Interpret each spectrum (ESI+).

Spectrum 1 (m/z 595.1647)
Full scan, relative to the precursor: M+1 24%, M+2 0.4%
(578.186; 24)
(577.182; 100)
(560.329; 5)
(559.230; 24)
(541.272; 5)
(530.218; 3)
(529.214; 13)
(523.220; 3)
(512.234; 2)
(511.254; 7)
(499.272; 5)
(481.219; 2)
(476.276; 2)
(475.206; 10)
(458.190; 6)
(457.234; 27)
Best ion formula, uncertain: C27H31O15+. A better scan would help confirm this. Much of the strong signal is not assigned to this ion. It comes off at 36.7 min. CE 35.

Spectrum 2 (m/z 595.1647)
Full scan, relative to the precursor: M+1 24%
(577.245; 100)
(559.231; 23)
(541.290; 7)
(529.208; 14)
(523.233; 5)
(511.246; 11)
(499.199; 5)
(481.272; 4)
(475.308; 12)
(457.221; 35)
Best ion formula, uncertain: C27H31O15+. A better scan would help confirm this. Much of the strong signal is not assigned to this ion. It comes off at 36.7 min. CE 35.

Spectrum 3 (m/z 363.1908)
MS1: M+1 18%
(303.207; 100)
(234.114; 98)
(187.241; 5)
Formula candidates: C19H27N2O5+ (score 0.67, explains 85%). The first would be C19H26N2O5 as [M+H]+. It comes off at 36.8 min. CE 35.

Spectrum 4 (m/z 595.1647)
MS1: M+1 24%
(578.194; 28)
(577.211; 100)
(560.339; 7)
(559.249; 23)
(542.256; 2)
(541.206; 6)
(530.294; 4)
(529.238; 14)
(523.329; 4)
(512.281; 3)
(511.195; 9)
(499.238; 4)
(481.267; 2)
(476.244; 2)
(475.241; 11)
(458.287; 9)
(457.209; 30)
Best ion formula, uncertain: C27H31O15+. A better scan would help confirm this. Much of the strong signal is not assigned to this ion. It comes off at 36.7 min. CE 35.

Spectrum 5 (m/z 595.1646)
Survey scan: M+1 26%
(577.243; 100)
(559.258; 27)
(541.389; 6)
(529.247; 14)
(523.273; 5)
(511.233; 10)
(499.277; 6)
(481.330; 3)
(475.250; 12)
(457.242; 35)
Best ion formula, uncertain: C27H31O15+. A better scan would help confirm this. Much of the strong signal is not assigned to this ion. It comes off at 36.8 min. CE 35.

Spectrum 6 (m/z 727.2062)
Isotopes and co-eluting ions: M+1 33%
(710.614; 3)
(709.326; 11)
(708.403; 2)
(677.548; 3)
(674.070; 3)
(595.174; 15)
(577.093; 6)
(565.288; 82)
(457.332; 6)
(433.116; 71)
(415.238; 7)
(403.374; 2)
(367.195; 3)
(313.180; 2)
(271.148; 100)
Best ion formula, uncertain: C32H39O19+. It comes off at 36.8 min. CE 35.

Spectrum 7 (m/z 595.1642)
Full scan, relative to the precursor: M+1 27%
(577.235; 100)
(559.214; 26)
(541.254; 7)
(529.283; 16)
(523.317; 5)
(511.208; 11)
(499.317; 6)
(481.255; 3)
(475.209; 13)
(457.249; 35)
Best ion formula, uncertain: C27H31O15+. Much of the strong signal is not assigned to this ion. It comes off at 36.7 min. CE 35.

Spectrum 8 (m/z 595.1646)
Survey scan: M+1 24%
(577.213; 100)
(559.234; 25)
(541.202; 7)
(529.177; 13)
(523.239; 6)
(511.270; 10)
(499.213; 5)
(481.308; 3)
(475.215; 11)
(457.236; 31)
Best ion formula, uncertain: C27H31O15+. A better scan would help confirm this. Much of the strong signal is not assigned to this ion. It comes off at 36.8 min. CE 35.

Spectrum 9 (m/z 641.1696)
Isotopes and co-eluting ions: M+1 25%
(480.182; 6)
(479.156; 100) [C23H27O11+]
(317.107; 21) [C10H21O11+]
Best ion formula, uncertain: C28H33O17+. A better scan would help confirm this. It comes off at 36.6 min. CE 35.
Possible structures for C28H33O17 [M]+ (probability): Petunidin 3,5-O-diglucoside, COc1cc(-c2[o+]c3cc(O)cc(OC4OC(CO)C(O)C(O)C4O)c3cc2OC2OC(CO)C(O)C(O)C2O)cc(O)c1O 11%; none of these 89%

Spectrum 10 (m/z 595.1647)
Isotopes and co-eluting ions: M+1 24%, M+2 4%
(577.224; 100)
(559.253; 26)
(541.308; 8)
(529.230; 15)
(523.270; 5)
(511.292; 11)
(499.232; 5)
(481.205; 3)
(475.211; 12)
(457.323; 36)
Best ion formula, uncertain: C27H31O15+. A better scan would help confirm this. Much of the strong signal is not assigned to this ion. It comes off at 36.6 min. CE 35.

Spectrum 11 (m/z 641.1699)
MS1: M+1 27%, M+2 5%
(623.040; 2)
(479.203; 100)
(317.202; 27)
Best ion formula, uncertain: C28H33O17+. A better scan would help confirm this. Much of the strong signal is not assigned to this ion. It comes off at 36.7 min. CE 35.

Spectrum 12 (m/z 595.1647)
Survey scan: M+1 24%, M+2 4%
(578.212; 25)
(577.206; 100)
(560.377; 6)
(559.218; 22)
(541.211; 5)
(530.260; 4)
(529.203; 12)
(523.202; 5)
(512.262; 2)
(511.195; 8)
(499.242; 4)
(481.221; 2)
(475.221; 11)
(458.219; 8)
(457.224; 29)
Best ion formula, uncertain: C27H31O15+. A better scan would help confirm this. Much of the strong signal is not assigned to this ion. It comes off at 36.7 min. CE 35.

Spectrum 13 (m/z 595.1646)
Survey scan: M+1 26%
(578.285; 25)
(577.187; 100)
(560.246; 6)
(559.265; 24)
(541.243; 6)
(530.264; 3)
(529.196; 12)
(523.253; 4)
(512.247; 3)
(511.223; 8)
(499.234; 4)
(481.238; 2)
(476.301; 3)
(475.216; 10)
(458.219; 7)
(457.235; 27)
Best ion formula, uncertain: C27H31O15+. A better scan would help confirm this. Much of the strong signal is not assigned to this ion. It comes off at 36.8 min. CE 35.

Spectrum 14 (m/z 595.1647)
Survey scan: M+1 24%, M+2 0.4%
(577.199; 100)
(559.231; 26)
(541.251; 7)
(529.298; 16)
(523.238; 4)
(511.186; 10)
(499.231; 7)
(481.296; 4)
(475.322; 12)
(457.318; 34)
Best ion formula, uncertain: C27H31O15+. Much of the strong signal is not assigned to this ion. It comes off at 36.7 min. CE 35.

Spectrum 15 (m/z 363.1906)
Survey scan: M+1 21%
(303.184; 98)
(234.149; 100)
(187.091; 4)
Precursor loses C5H7NO3 to 234.149. Formula candidates: C19H27N2O5+ (score 0.28, explains 82%). It comes off at 36.7 min. CE 35.

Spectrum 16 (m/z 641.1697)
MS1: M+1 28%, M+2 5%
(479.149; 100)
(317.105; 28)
Best ion formula, uncertain: C28H33O17+. A better scan would help confirm this. Much of the strong signal is not assigned to this ion. It comes off at 36.6 min. CE 35.

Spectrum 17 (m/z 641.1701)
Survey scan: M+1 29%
(479.116; 100) [C22H23O12+]
(317.093; 28)
Best ion formula, uncertain: C28H33O17+. It comes off at 36.7 min. CE 35.
Possible structures for C28H33O17 [M]+ (probability): Petunidin 3,5-O-diglucoside, COc1cc(-c2[o+]c3cc(O)cc(OC4OC(CO)C(O)C(O)C4O)c3cc2OC2OC(CO)C(O)C(O)C2O)cc(O)c1O 15%; none of these 85%

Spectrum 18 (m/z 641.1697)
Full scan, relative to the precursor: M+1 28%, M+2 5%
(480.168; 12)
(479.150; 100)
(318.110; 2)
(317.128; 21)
Composition C28H33O17+; not identified further. A better scan would help confirm this. It comes off at 36.7 min. CE 35.

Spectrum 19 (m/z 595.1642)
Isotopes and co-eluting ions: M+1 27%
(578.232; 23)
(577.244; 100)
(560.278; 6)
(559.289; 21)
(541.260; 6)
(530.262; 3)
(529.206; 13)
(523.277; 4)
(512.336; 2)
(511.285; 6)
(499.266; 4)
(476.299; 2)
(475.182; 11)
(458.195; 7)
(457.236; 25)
Best ion formula, uncertain: C27H31O15+. A better scan would help confirm this. Much of the strong signal is not assigned to this ion. It comes off at 36.7 min. CE 35.

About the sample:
Listed for the study as a whole: Petroselinum crispum, blank sample
Mass spectrometer: LTQ-FT (Thermo Fisher Scientific)
Run details: cultivar: Paramount; tissue: root; treatment: cultivation shelf grown; organism: Petroselinum crispum
Dataset: LC-MS analysis of parsley
